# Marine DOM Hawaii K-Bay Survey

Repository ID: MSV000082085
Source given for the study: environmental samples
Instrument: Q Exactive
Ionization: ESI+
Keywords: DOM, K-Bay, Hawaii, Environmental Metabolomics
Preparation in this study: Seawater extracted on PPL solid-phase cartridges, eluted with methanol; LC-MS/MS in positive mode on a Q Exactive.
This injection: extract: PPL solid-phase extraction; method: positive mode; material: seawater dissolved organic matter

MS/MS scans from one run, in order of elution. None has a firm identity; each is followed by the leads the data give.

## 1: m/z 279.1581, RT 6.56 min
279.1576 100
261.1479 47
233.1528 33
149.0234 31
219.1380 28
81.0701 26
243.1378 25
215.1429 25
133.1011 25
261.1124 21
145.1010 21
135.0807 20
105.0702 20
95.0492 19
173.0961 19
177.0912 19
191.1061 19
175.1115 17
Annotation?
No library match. No formula scored well. By mass alone: 145.1010 C11H13+, 135.0807 C9H11O+, 133.1011 C10H13+, 105.0702 C8H9+, 95.0492 C6H7O+, 81.0701 C6H9+.

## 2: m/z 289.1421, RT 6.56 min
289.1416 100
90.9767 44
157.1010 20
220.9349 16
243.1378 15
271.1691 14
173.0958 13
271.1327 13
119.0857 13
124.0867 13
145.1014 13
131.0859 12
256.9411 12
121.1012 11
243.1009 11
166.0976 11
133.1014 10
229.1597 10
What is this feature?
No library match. No formula scored well. By mass alone: 157.1010 C12H13+, 145.1014 C11H13+, 133.1014 C10H13+, 131.0859 C10H11+, 124.0867 C6H10N3+, 121.1012 C9H13+, 119.0857 C9H11+.

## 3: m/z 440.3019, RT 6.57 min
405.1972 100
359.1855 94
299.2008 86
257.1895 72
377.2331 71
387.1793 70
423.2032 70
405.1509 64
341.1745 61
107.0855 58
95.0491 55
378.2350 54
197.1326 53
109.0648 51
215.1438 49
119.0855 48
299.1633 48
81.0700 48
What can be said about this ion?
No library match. No formula scored well. By mass alone: 119.0855 C9H11+, 107.0855 C8H11+, 81.0700 C6H9+.

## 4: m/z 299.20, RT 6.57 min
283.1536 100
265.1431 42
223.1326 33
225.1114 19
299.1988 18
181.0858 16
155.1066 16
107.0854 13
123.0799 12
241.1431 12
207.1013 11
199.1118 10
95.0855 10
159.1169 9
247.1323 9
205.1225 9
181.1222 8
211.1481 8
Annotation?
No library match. No formula scored well. By mass alone: 159.1169 C12H15+, 107.0854 C8H11+, 95.0855 C7H11+.

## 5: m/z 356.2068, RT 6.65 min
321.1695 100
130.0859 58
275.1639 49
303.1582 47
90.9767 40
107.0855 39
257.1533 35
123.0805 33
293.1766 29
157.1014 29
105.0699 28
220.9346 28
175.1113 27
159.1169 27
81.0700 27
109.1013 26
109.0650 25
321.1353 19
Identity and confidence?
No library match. No formula scored well. By mass alone: 159.1169 C12H15+, 109.1013 C8H13+, 109.0650 C7H9O+, 107.0855 C8H11+, 105.0699 C8H9+, 81.0700 C6H9+.

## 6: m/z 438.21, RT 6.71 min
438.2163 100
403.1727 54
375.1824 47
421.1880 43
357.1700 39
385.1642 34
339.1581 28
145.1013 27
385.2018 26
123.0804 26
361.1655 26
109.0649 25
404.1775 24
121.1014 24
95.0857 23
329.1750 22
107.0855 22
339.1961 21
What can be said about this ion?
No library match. No formula scored well. By mass alone: 145.1013 C11H13+, 121.1014 C9H13+, 107.0855 C8H11+, 95.0857 C7H11+.

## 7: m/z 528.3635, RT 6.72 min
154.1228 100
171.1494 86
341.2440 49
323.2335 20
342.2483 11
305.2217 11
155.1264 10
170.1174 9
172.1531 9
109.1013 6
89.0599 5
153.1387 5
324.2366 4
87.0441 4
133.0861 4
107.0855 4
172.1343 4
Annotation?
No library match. No formula scored well. By mass alone: 154.1228 C9H16NO+, 109.1013 C8H13+.

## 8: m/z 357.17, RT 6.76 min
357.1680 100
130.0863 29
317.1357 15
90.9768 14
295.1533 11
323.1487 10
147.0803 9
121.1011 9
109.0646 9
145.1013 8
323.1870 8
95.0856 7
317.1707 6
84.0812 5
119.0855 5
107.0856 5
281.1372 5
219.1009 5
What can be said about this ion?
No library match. No formula scored well. By mass alone: 145.1013 C11H13+, 121.1011 C9H13+, 119.0855 C9H11+, 107.0856 C8H11+, 95.0856 C7H11+, 84.0812 C5H10N+. Often a marker: 84.0812 (lysine or pipecolate immonium); isomers are possible.
